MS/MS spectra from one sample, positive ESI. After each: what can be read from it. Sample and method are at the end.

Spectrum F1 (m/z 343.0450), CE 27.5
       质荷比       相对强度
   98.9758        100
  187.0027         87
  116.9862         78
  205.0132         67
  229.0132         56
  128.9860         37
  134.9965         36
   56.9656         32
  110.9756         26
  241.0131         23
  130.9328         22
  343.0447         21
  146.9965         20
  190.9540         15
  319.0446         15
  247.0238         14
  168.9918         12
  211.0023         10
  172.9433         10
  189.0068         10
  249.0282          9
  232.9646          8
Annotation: Probably not a sample metabolite as such: calcium adduct ion, CaC11H15N2O8+.

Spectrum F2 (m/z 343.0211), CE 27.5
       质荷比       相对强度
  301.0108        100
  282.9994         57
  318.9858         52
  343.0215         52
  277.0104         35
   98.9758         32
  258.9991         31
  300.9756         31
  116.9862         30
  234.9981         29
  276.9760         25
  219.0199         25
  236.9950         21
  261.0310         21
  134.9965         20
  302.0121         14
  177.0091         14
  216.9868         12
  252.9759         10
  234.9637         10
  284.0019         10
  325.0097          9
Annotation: Reads as metal adduct ion.

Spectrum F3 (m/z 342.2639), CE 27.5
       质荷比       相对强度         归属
   81.0706        100    C6H9+
  284.1725         94
   58.0661         73   C3H8N+
   67.0551         68    C5H7+
   93.0704         64    C7H9+
  105.0702         59    C8H9+
   91.0547         51    C7H7+
  119.0857         50   C9H11+
   69.0706         50    C5H9+
   79.0548         49    C6H7+
  107.0861         46   C8H11+
   95.0860         43   C7H11+
   55.0549         40    C4H7+
   95.0501         36   C6H7O+
  300.2032         35
   97.0654         34   C6H9O+
  147.1172         33 C11H15+ (loss of C8H21NO4)
  297.1115         33
  324.2026         32
  133.1009         32  C10H13+
  137.0596         30  C8H9O2+
  135.1165         28  C10H15+
Annotation: Ion formula probably C19H36NO4+.

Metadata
Source given for the study: Liriodendron chinense
Mass spectrometer: Q Exactive
Study: Reference metabolome of Liriodendron chinense, several tissues, redundant spectra removed
